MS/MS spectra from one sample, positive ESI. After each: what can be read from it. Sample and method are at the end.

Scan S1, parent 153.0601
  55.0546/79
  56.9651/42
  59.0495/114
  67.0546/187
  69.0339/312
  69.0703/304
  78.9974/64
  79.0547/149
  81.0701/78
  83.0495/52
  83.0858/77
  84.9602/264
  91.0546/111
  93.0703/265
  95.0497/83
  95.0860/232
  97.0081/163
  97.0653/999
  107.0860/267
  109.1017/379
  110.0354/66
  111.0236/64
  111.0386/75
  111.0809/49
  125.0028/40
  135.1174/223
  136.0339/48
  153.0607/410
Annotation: Best ion formula, uncertain: C5H6N5O+. What was isolated is the M+1 isotope of that ion. The spectrum may be mixed. Retention time: 71 s. Collision energy 35.

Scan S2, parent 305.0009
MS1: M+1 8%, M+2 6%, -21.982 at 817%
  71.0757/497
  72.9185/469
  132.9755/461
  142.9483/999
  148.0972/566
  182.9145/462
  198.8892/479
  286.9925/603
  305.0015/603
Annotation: Reads as inorganic or metal-containing ion. Confidence 0.65. Retention time: 43 s. Collision energy 35.

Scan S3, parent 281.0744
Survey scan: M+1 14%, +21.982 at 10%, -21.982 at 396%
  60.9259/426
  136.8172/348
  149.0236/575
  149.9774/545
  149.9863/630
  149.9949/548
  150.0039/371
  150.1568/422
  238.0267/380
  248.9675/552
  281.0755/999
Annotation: Composition C10H14N2NaO6+; not identified further. This ion alone may not settle the call. Much of the strong signal is not assigned to this ion. Retention time: 185 s. Collision energy 35.

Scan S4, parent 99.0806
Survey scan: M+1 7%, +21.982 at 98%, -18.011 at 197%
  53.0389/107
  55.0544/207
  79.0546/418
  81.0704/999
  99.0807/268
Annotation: Ion C6H11O+, likely [M+H]+ of C6H10O; structure open. Confidence 0.78. Retention time: 10 s. Collision energy 35.
Possible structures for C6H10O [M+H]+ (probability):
  Cyclohexanone, O=C1CCCCC1 (21%)
  3-methylcyclopentanone, CC1CCC(=O)C1 (8%)
  4-hexen-3-one, CC=CC(=O)CC (7%)
  something else (64%)
Peak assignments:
  99.0807 = C6H11O+ precursor
  81.0704 = C6H9+ (loss of H2O)
  55.0544 = C4H7+ (loss of C2H4O)
  53.0389 = C4H5+ (loss of C2H6O)

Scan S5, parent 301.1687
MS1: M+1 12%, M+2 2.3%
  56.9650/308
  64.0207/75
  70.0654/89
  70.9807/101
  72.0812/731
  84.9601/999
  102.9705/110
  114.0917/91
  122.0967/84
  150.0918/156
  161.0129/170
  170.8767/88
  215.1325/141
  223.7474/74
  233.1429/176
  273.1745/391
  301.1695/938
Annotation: Reads as calcium adduct ion (CaC14H29O4+). Confidence 0.53. Retention time: 34 s. Collision energy 35.

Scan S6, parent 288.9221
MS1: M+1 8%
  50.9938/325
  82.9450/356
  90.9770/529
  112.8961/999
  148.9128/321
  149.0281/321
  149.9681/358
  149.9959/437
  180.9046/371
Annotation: Reads as inorganic or metal-containing ion. Confidence 0.65. Retention time: 38 s. Collision energy 35.

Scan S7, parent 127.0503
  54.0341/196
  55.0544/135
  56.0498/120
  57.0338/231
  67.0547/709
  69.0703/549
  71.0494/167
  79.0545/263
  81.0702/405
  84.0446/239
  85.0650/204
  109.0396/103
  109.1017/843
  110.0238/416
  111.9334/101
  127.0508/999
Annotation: Ion C5H7N2O2+, likely [M+H]+ of C5H6N2O2; structure open. The spectrum may be mixed. Retention time: 199 s. Collision energy 35.

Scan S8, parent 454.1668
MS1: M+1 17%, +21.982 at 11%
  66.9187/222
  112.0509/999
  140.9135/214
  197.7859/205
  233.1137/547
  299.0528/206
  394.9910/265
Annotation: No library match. Formula candidates: C16H28N3O12+ (score 0.34, explains 42%). By mass alone: 112.0509 C4H6N3O+. Retention time: 50 s. Collision energy 35.

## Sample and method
Sample origin: Vibrio cholerae
MS platform: Thermo Fusion Orbitrap
Sample: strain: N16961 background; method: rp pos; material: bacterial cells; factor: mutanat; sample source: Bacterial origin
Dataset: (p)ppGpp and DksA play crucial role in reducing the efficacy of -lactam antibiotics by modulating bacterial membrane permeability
